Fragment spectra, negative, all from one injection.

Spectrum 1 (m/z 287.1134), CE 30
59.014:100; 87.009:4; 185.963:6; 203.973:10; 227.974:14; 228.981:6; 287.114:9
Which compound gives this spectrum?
Tentative composition C13H19O7-. Another ion of the same compound would help confirm this. Estimated probability 0.58. The spectrum may be mixed. RT = 17.6 min.
Fragment ions: m/z 59.014 C2H3O2- | m/z 87.009 C3H3O3- | m/z 287.114 precursor

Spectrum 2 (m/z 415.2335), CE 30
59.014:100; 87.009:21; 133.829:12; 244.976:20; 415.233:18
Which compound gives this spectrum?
Tentative composition C21H35O8-. Estimated probability 0.64. The spectrum may be mixed. RT = 17.7 min.
Fragment ions: m/z 59.014 C2H3O2- | m/z 87.009 C3H3O3- | m/z 415.233 precursor

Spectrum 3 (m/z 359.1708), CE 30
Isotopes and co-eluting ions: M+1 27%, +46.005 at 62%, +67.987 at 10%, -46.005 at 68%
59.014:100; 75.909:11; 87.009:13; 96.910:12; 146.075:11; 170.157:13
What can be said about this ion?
Tentative composition C17H27O8-. Estimated probability 0.59. RT = 17.7 min.
Fragment ions: m/z 59.014 C2H3O2- | m/z 87.009 C3H3O3-

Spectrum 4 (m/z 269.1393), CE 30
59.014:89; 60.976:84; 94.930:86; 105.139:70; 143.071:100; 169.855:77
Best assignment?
Tentative composition C14H21O5-. A better scan would help confirm this. The spectrum may be mixed. RT = 17.7 min

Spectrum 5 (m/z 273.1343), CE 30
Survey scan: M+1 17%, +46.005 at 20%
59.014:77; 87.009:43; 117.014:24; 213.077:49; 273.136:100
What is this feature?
The ion is C13H21O6-. A better scan would help confirm this. Estimated probability 0.97. RT = 17.7 min.
Fragment ions: m/z 59.014 C2H3O2- | m/z 87.009 C3H3O3- | m/z 213.077 C10H13O5- | m/z 273.136 precursor

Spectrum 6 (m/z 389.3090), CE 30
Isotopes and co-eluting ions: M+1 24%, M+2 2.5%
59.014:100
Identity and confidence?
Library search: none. Formula candidates: C22H45O3S- (63% of fragment height). Top candidate: [M-H]- of C22H46O3S. RT = 17.7 min

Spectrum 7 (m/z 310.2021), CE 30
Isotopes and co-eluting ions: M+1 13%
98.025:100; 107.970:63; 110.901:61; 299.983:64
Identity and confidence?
Tentative composition C17H28NO4-. Some main peaks are unassigned, so the spectrum may be mixed. RT = 17.7 min

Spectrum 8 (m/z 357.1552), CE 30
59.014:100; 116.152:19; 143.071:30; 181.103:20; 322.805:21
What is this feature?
The ion is C17H25O8-. A better scan would help confirm this. Estimated probability 0.95. The spectrum may be mixed. RT = 17.6 min.
Fragment ions: m/z 59.014 C2H3O2- | m/z 143.071 C7H11O3- | m/z 181.103 C14H13-

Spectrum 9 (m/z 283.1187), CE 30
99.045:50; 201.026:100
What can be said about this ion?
Tentative composition C14H19O6-. A better scan would help confirm this. The spectrum may be mixed. RT = 17.7 min

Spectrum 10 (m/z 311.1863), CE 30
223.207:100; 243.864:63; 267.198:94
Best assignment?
Tentative composition C17H27O5-. The spectrum may be mixed. RT = 17.7 min

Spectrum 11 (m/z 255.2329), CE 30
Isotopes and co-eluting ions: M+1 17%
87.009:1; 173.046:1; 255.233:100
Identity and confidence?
The ion is C16H31O2-. Possibly formed in the source. RT = 17.7 min

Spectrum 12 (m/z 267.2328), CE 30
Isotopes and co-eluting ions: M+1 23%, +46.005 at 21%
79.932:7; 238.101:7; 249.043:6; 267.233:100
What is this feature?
Tentative composition C17H31O2-. A better scan would help confirm this. RT = 17.7 min

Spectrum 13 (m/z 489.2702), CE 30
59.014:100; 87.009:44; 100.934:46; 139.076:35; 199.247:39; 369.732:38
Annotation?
Tentative composition C24H41O10-. A better scan would help confirm this. Estimated probability 0.89. The spectrum may be mixed. RT = 17.7 min.
Fragment ions: m/z 59.014 C2H3O2- | m/z 87.009 C3H3O3- | m/z 139.076 C8H11O2-

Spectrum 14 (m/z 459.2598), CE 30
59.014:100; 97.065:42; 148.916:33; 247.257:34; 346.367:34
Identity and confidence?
Tentative composition C23H39O9-. A better scan would help confirm this. Estimated probability 0.73. The spectrum may be mixed. RT = 17.7 min.
Fragment ions: m/z 59.014 C2H3O2- | m/z 97.065 C6H9O-

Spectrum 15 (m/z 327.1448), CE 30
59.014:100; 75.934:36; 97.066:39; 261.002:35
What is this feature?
Tentative composition C16H23O7-. Estimated probability 0.86. The spectrum may be mixed. RT = 17.7 min.
Fragment ions: m/z 59.014 C2H3O2- | m/z 97.066 C6H9O-

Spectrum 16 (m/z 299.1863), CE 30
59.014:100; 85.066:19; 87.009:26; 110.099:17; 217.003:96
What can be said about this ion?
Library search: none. Formula: undetermined. The spectrum may be mixed. RT = 17.7 min

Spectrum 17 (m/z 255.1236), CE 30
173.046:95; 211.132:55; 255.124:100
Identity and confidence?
Tentative composition C13H19O5-. Estimated probability 0.89. The spectrum may be mixed. RT = 17.6 min.
Fragment ions: m/z 173.046 C7H9O5- | m/z 255.124 precursor

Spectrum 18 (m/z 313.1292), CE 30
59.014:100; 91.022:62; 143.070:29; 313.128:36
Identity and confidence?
Tentative composition C15H21O7-. Another ion of the same compound would help confirm this. Estimated probability 0.89. The spectrum may be mixed. RT = 17.7 min.
Fragment ions: m/z 59.014 C2H3O2- | m/z 313.128 precursor

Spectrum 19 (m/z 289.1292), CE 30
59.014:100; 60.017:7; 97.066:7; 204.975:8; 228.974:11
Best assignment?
Tentative composition C13H21O7-. A better scan would help confirm this. Estimated probability 0.79. The spectrum may be mixed. RT = 17.7 min.
Fragment ions: m/z 59.014 C2H3O2- | m/z 97.066 C6H9O-

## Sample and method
Instrument: Thermo Orbitrap ID-X Tribrid
Run type: pooled QC
Method: negative mode lipidomics, C18
Run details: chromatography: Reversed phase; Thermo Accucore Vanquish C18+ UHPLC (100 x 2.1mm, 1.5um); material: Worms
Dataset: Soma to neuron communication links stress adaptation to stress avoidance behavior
